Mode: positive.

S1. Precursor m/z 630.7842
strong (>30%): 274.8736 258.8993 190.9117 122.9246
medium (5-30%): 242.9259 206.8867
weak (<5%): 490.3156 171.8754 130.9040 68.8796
Likely inorganic or metal-containing ion. Retention 1.8 min.

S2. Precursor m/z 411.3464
strong (>30%): 411.3469 [C25H47O4+ (precursor)]
medium (5-30%): 337.9474 123.1166 [C9H15+] 111.1171 [C8H15+] 109.1015 [C8H13+] 97.1016 [C7H13+] 95.0858 [C7H11+] 85.1016 [C6H13+] 83.0859 [C6H11+] 81.0704 [C6H9+] 71.0862 [C5H11+] 69.0706 [C5H9+] 67.0549 [C5H7+] 57.0706 [C4H9+]
Tentative composition C25H47O4+. Retention 0.4 min.

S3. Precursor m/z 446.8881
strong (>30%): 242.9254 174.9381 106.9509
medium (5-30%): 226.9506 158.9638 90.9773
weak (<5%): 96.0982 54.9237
Likely inorganic or metal-containing ion. Retention 1.8 min.

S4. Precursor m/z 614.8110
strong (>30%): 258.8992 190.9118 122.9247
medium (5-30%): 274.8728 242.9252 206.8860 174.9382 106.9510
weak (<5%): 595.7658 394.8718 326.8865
Likely inorganic or metal-containing ion. Retention 1.8 min.

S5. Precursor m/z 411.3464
strong (>30%): 411.3466 [C25H47O4+ (precursor)] 57.0706 [C4H9+]
medium (5-30%): 338.0642 123.1169 [C9H15+] 111.1171 [C8H15+] 109.1014 [C8H13+] 97.1018 [C7H13+] 95.0859 [C7H11+] 85.1015 [C6H13+] 83.0862 [C6H11+] 81.0703 [C6H9+] 71.0862 [C5H11+] 69.0705 [C5H9+] 67.0549 [C5H7+]
Tentative composition C25H47O4+. Retention 0.9 min.

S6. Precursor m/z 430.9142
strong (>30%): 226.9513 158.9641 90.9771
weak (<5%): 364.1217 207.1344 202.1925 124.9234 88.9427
Likely inorganic or metal-containing ion. Retention 1.8 min.

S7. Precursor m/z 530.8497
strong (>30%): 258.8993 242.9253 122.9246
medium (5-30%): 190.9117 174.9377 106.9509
Likely inorganic or metal-containing ion. Retention 1.8 min.

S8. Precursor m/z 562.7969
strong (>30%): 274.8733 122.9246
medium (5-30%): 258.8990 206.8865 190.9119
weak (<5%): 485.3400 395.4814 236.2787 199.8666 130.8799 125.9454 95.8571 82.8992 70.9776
Likely inorganic or metal-containing ion. Retention 1.8 min.

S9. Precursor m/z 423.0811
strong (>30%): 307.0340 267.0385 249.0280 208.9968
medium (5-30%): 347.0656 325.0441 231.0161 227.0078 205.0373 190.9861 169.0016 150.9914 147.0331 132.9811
Likely calcium adduct ion: CaC14H23O12+. Retention 2.7 min.

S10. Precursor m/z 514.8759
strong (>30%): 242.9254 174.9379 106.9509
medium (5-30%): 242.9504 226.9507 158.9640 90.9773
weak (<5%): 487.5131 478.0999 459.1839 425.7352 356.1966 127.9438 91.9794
Likely inorganic or metal-containing ion. Retention 1.8 min.

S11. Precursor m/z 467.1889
strong (>30%): 467.1899 [C21H32NaO10+ (precursor)] 305.1354 [C15H22NaO5+]
medium (5-30%): 392.2894 363.8206 337.8070 337.7719 287.1254 [C15H20NaO4+]
weak (<5%): 450.3440 343.1390 [C16H23O8+] 337.8637 277.9892 143.8676 90.8825 82.0805
Tentative composition C21H32NaO10+. Retention 3.3 min.

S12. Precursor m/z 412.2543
strong (>30%): 187.1328 [C10H19O3+]
medium (5-30%): 412.2497 [C18H38NO9+ (precursor)] 337.7883 337.7529 309.8814 169.1221 [C10H17O2+] 157.1229 [C9H17O2+] 151.1119 [C10H15O+] 81.0705 [C6H9+]
weak (<5%): 154.1547 87.9308
C18H38NO9+; most likely C18H34O9 as [M+NH4]+. No structure assigned. Retention 3.4 min.

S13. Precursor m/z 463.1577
strong (>30%): 463.1573 [C21H28NaO10+ (precursor)]
medium (5-30%): 337.8149 266.0754 [C11H15NaO6+•] 205.0472 [C9H10NaO4+]
weak (<5%): 337.8708 305.2463 194.0704 [C12H11NaO+•] 129.8636 76.0162 58.9876 55.9118 54.8925
Tentative composition C21H28NaO10+. Retention 3.0 min.

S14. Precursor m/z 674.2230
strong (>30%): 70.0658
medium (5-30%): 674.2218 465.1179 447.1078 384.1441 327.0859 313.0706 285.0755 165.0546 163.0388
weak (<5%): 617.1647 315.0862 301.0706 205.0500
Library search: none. Tentative formulas, best first: C36H36NO12+ (score 0.44, explains 97%). By mass alone: 70.0658 C4H8N+. Possible markers: 70.0658 (proline immonium). Retention 1.9 min.

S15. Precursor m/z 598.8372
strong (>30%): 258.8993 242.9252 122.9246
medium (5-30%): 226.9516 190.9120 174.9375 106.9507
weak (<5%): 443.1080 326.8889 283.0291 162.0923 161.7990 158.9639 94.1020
Likely inorganic or metal-containing ion. Retention 1.8 min.

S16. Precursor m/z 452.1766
strong (>30%): 141.0546 [C7H9O3+] 133.0495 [C5H9O4+] 115.0393 [C5H7O3+] 97.0288 [C5H5O2+] 87.0445 [C4H7O2+]
medium (5-30%): 337.8636 237.0757 [C12H13O5+] 207.0657 [C11H11O4+] 165.0546 [C9H9O3+] 150.0761 [C5H12NO4+] 123.0442 [C7H7O2+] 109.0285 [C6H5O2+] 85.0288 [C4H5O2+] 69.0341 [C4H5O+]
Tentatively COc1cc(OC2OC(COC3OCC(O)(CO)C3O)C(O)C(O)C2O)ccc1O or a related isomer (C18H26O12, [M+NH4]+). Retention 2.4 min.
Chance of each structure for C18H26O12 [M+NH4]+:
COc1cc(OC2OC(COC3OCC(O)(CO)C3O)C(O)C(O)C2O)ccc1O: 0.32
COc1cc(OC2OC(CO)C(O)C(O)C2OC2OCC(O)(CO)C2O)ccc1O: 0.05
none of these: 0.63

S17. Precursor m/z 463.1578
strong (>30%): 463.1571 [C21H28NaO10+ (precursor)]
medium (5-30%): 337.8360 266.0758 [C11H15NaO6+•] 205.0471 [C9H10NaO4+]
weak (<5%): 459.7367 354.4025 338.1237 337.8720 247.8690 158.0298 120.1256 58.9160 53.9742
[M+Na]+ of C21H28O10; best candidate, uncertain: COc1cc(C(O)C(CO)Oc2c(OC)cc(C(O)C(O)CO)cc2OC)ccc1O. This scan alone may not settle the call. Retention 2.6 min.
Chance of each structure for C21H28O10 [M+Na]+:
COc1cc(C(O)C(CO)Oc2c(OC)cc(C(O)C(O)CO)cc2OC)ccc1O: 0.55
none of these: 0.45

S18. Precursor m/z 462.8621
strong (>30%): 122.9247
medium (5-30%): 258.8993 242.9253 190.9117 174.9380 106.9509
Likely inorganic or metal-containing ion. Retention 1.8 min.

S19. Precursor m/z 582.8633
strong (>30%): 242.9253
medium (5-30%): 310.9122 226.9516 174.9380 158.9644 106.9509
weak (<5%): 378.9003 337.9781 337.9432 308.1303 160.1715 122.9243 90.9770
Likely inorganic or metal-containing ion. Retention 1.8 min.

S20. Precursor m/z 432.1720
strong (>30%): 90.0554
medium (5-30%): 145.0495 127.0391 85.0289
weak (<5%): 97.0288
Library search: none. Tentative formulas, best first: C15H30NO13+ (score 0.82, explains 100%). Under C15H30NO13+: main product ions: 145.0495 C6H9O4+, 127.0391 C6H7O3+, 97.0288 C5H5O2+, 85.0289 C4H5O2+. Retention 1.8 min.

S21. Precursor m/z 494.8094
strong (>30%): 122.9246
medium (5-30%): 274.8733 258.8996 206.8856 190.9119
Likely inorganic or metal-containing ion. Retention 1.8 min.

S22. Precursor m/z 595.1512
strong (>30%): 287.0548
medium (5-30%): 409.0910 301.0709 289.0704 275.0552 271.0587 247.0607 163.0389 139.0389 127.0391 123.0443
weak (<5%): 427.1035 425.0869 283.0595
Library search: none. No formula scored well. By mass alone: 139.0389 C7H7O3+, 127.0391 C6H7O3+, 123.0443 C7H7O2+. Retention 2.1 min.

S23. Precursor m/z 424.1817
strong (>30%): 227.0913 [C11H15O5+] 209.0807 [C11H13O4+] 177.0541 [C10H9O3+] 167.0703 [C9H11O3+]
medium (5-30%): 337.9518 337.9165 227.1128 [C8H19O7+] 85.0289 [C4H5O2+]
Tentatively COc1cc(C(O)C(CO)OC2OC(CO)C(O)C(O)C2O)cc(OC)c1O or a related isomer (C17H26O11, [M+NH4]+). Retention 2.3 min.
Chance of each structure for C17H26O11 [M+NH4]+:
COc1cc(C(O)C(O)CO)cc(OC)c1OC1OC(CO)C(O)C(O)C1O: 0.15
COc1cc(C(O)C(CO)OC2OC(CO)C(O)C(O)C2O)cc(OC)c1O: 0.13
COc1cc(C(OC2OC(CO)C(O)C(O)C2O)C(O)CO)cc(OC)c1O: 0.12
COc1cc(C(O)C(O)COC2OC(CO)C(O)C(O)C2O)cc(OC)c1O: 0.03
none of these: 0.57

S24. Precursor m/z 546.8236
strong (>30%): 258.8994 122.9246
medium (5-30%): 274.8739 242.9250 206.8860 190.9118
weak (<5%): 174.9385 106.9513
Likely inorganic or metal-containing ion. Retention 1.8 min.

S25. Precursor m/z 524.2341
strong (>30%): 182.0811 [C9H12NO3+] 165.0546 [C9H9O3+] 154.0861 [C8H12NO2+] 137.0596 [C8H9O2+]
medium (5-30%): 506.2729 362.1599 [C19H24NO6+] 136.0755
weak (<5%): 345.1329 [C19H21O6+] 317.0645 193.0860 191.0694 138.0215 123.0441 119.0495
Tentative composition C22H38NO13+. Retention 1.9 min.

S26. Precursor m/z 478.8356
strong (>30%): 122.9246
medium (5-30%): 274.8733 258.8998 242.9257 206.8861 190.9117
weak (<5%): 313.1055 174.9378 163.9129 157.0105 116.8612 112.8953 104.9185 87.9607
Likely inorganic or metal-containing ion. Retention 1.8 min.

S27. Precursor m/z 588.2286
strong (>30%): 182.0811 [C9H12NO3+] 165.0546 [C9H9O3+] 154.0861 [C8H12NO2+] 137.0596 [C8H9O2+]
medium (5-30%): 136.0757 [C8H10NO+]
weak (<5%): 227.0926 209.0814 167.0709 127.0393 123.0447 121.0654
Tentative composition C26H38NO14+. Another ion of the same compound would help confirm this. Retention 1.9 min.

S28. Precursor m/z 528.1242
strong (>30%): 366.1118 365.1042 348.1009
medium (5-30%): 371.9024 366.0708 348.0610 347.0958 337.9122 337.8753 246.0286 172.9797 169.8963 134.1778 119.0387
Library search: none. No formula scored well. Mass differences fit C6H10O5 to 366.0708, C6H12O6 to 348.0610. Retention 1.9 min.

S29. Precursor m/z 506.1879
strong (>30%): 195.0652 [C10H11O4+] 177.0546 [C10H9O3+] 133.0496 [C5H9O4+] 115.0391 [C5H7O3+]
medium (5-30%): 492.1835 337.9181 309.1307 267.9219 150.0762 [C5H12NO4+] 148.8850 97.0287 [C5H5O2+] 87.0446 [C4H7O2+] 85.0290 [C4H5O2+] 69.0342 [C4H5O+]
[M+NH4]+ of C21H28O13; probably COc1cc(C=CC(=O)O)ccc1OC1OC(CO)C(O)C(O)C1OC1OCC(O)(CO)C1O or a near isomer. Retention 2.1 min.
Chance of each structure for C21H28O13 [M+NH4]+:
COc1cc(C=CC(=O)O)ccc1OC1OC(CO)C(O)C(O)C1OC1OCC(O)(CO)C1O: 0.12
none of these: 0.88

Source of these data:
Sample origin: Camellia japonica
Mass spectrometer: Orbitrap Fusion
Material: leaf
Setting: botanical garden, adult live plants
Title: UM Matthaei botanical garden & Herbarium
